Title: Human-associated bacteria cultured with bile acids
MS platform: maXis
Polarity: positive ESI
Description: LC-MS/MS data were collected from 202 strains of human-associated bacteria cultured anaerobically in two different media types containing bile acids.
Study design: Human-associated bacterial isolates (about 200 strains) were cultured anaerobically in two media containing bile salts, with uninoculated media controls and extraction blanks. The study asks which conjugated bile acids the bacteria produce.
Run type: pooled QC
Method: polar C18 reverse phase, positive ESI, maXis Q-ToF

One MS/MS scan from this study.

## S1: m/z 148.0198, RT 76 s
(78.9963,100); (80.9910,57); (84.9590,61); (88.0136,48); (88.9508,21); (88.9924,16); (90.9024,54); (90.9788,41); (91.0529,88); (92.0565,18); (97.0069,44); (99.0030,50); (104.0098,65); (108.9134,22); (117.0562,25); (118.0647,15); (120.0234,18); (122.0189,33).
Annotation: Unassigned.
